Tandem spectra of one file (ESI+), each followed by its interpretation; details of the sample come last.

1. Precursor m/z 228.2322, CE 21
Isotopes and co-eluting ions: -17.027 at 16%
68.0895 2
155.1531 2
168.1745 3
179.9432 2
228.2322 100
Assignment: Tentative composition C14H30NO+. RT = 4.6 min

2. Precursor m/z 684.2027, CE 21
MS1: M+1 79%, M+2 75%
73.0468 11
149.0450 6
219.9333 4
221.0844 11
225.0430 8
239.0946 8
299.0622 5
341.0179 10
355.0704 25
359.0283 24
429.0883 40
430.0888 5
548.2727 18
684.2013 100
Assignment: Reads as siloxane background ion. (p = 0.95). RT = 4.6 min

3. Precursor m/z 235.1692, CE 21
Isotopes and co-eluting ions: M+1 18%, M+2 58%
72.0259 1
179.1067 3 C11H15O2+
235.1692 100 C15H23O2+ precursor
Assignment: Composition C15H23O2+; not identified further. A better scan would help confirm this. (p = 0.97). RT = 4.6 min.
Ranked candidates for C15H22O2 [M+H]+: 3,5-Di-tert-butylsalicylaldehyde, CC(C)(C)c1cc(C=O)c(O)c(C(C)(C)C)c1 22% | 3,5-Ditert-butyl-4-hydroxybenzaldehyde, CC(C)(C)c1cc(C=O)cc(C(C)(C)C)c1O 10% | butan-2-yl 4-tert-butylbenzoate, CCC(C)OC(=O)c1ccc(C(C)(C)C)cc1 3% | something else 65%

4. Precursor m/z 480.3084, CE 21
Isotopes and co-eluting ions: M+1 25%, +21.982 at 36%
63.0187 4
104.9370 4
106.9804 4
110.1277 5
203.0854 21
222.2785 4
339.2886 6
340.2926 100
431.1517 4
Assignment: Tentative composition C23H47NO7P+. RT = 4.5 min

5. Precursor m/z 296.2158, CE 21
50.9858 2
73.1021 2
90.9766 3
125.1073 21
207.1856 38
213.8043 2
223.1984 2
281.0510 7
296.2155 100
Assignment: Formula candidates: C16H30N3S+ (score 0.29, explains 52%). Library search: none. RT = 4.7 min

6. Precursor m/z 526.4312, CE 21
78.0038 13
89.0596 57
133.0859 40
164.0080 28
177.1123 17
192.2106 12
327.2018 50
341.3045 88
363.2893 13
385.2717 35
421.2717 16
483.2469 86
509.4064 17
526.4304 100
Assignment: Ion C27H60NO8+, likely [M+NH4]+ of C27H56O8; structure open. The spectrum may be mixed. RT = 4.7 min

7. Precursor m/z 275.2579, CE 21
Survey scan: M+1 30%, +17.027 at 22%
55.9598 18
57.0699 20 C4H9+
71.0854 19 C5H11+
85.1012 17 C6H13+
89.0598 41
107.0702 100 C4H11O3+
275.2584 49 C16H35O3+ precursor
Assignment: Likely 2-(2-dodecoxyethoxy)ethanol, CCCCCCCCCCCCOCCOCCO or a close isomer (C16H34O3, [M+H]+). (p = 0.75). RT = 4.7 min.
Ranked candidates for C16H34O3 [M+H]+: 2-(2-dodecoxyethoxy)ethanol, CCCCCCCCCCCCOCCOCCO 75% | something else 25%

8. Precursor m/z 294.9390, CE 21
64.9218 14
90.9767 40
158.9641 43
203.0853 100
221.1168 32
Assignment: Probably not a sample metabolite as such: salt cluster ion, C4O4F6Na3+. (p = 0.96). RT = 4.7 min

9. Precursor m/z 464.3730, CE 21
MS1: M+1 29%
57.0699 3
69.9332 2
74.0964 100 C4H12N+
115.0263 2
171.1379 3
319.6853 2
324.1049 2
376.1145 2
391.2846 4
464.3722 11 C28H50NO4+ precursor
Assignment: Tentative composition C28H50NO4+. (p = 0.78). RT = 4.7 min

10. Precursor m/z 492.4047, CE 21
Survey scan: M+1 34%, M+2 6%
85.1012 5 C6H13+
102.1277 100
158.9638 3
184.0733 8
492.4052 8 C30H54NO4+ precursor
Assignment: Tentative composition C30H54NO4+. (p = 0.81). RT = 4.6 min

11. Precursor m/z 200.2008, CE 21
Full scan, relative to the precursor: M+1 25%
74.0964 2 C4H12N+
93.0280 1
140.1434 28 C9H18N+
168.1750 1
200.2009 100 C12H26NO+ precursor
Assignment: Ion C12H26NO+, likely [M+H]+ of C12H25NO; structure open. (p = 0.76). RT = 4.6 min

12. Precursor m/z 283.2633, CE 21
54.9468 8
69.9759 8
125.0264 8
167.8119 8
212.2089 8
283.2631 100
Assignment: Tentative composition C18H35O2+. RT = 4.6 min

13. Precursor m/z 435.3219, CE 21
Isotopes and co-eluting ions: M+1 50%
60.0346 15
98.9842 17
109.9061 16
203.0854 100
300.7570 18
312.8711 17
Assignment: Formula candidates: C25H43N2O4+ (score 0.13, explains 33%). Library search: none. RT = 4.7 min

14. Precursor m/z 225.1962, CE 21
64.0742 1
83.0860 1 C6H11+
100.1118 5 C6H14N+
102.1276 3 C6H16N+
202.0896 1
207.1478 1
225.1961 100 C13H25N2O+ precursor
Assignment: Tentative composition C13H25N2O+. (p = 0.72). RT = 4.6 min

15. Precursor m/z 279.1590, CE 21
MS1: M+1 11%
57.0700 11 C4H9+
71.0856 10 C5H11+
80.9480 7
82.0482 3
149.0233 100 C8H5O3+
167.0337 32 C8H7O4+
203.0855 16
223.0754 4
279.1586 10 C16H23O4+ precursor
Assignment: Tentatively MEHP, CCCCC(CC)COC(=O)c1ccccc1C(=O)O (C16H22O4, [M+H]+). (p = 0.66). RT = 4.6 min.
Ranked candidates for C16H22O4 [M+H]+: MEHP, CCCCC(CC)COC(=O)c1ccccc1C(=O)O 66% | Octyl hydrogen phthalate, CCCCCCCCOC(=O)c1ccccc1C(=O)O 4% | something else 30%

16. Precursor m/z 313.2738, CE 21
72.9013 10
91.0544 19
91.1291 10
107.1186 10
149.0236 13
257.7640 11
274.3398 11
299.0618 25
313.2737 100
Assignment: Reads as siloxane background ion. A better scan would help confirm this. (p = 0.93) The spectrum may be mixed. RT = 4.7 min

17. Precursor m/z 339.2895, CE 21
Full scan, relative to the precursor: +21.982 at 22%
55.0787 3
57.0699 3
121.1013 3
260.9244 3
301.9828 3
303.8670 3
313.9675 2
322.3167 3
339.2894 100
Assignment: Composition C21H39O3+; not identified further. A better scan would help confirm this. RT = 4.6 min

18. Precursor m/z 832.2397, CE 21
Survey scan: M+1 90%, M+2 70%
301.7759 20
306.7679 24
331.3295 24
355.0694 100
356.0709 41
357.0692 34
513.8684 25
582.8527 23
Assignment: Reads as siloxane background ion. A better scan would help confirm this. (p = 0.93). RT = 4.5 min

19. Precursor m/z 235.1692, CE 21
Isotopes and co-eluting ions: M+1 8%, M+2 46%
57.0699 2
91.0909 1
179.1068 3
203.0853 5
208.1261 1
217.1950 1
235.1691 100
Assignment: Tentative composition C15H23O2+. RT = 4.7 min

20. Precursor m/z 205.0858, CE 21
50.9384 8
57.0699 13 C4H9+
84.9118 10
84.9599 8
97.1075 8
127.0246 11
149.0233 100 C8H5O3+
Assignment: Composition C12H13O3+; not identified further. (p = 0.97). RT = 4.6 min.
Ranked candidates for C12H14O4 [M+H-H2O]+: Diethyl phthalate, CCOC(=O)c1ccccc1C(=O)OCC 30% | Monobutyl phthalate, CCCCOC(=O)c1ccccc1C(=O)O 5% | something else 65%

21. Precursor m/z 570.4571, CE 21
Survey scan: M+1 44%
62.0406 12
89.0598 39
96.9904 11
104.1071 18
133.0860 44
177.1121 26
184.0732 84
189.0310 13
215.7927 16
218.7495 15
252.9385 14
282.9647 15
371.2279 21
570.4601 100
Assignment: No confident formula. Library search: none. RT = 4.6 min

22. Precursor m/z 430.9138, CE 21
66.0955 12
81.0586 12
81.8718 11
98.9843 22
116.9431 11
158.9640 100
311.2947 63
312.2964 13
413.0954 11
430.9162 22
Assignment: Reads as inorganic or metal-containing ion. (p = 0.80). RT = 4.7 min

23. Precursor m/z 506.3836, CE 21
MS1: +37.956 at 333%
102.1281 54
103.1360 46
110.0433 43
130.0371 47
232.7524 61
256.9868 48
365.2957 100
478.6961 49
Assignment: Tentative composition C30H52NO5+. A better scan would help confirm this. Much of the strong signal is not assigned to this ion. RT = 4.6 min

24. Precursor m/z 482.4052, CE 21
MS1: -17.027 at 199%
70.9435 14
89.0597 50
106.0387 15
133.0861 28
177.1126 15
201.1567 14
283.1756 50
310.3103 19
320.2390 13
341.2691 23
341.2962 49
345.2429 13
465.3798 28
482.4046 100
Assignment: Composition C25H56NO7+; not identified further. A better scan would help confirm this. RT = 4.7 min

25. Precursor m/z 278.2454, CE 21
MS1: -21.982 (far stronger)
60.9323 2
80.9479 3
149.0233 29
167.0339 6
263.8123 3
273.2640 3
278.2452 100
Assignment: Composition C16H33NNaO+; not identified further. This ion alone may not settle the call. RT = 4.6 min

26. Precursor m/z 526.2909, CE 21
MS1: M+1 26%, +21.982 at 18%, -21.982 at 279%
89.0598 14
133.0860 15
136.8296 5
155.0258 5
164.0084 16 C2H8NNaO4P+
177.1122 7
200.0499 4
327.2011 10
358.8900 5
363.2887 10 C23H39O3+
385.2727 18
483.2478 35 C23H41NaO7P+
518.1367 5
526.2905 100 C25H46NNaO7P+ precursor
Assignment: Tentatively the lipid PE O-20:3 (C25H46NO7P, [M+Na]+). (p = 0.51). RT = 4.6 min

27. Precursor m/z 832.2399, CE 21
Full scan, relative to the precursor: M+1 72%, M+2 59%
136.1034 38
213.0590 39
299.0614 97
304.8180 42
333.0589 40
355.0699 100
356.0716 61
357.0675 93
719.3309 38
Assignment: Reads as siloxane background ion. A better scan would help confirm this. (p = 0.93). RT = 4.6 min

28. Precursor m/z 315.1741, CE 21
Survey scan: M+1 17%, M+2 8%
50.9002 5
91.0544 10 C7H7+
117.0698 100 C9H9+
152.0211 5
203.0854 32 C16H11+
205.9105 5
236.2591 5
279.7599 6
315.1744 29 C23H23O+ precursor
Assignment: Tentative composition C23H23O+. A better scan would help confirm this. (p = 0.76). RT = 4.7 min

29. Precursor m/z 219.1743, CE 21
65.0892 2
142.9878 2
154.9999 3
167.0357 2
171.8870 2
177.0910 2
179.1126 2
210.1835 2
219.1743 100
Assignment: Tentative composition C15H23O+. A better scan would help confirm this. RT = 4.6 min

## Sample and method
Organism or sample type: Homo sapiens; human cytomegalovirus
Acquired on: Thermo Orbitrap Exploris 240
Study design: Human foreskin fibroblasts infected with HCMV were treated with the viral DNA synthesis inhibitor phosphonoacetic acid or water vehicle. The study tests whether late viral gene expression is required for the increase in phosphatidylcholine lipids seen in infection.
Method: positive mode, reversed phase C18
Dose: 100 ug/mL
Material: cultured primary fibroblast cells
Strain: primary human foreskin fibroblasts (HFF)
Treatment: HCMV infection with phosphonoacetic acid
Time: 72 hours post infection
Dataset: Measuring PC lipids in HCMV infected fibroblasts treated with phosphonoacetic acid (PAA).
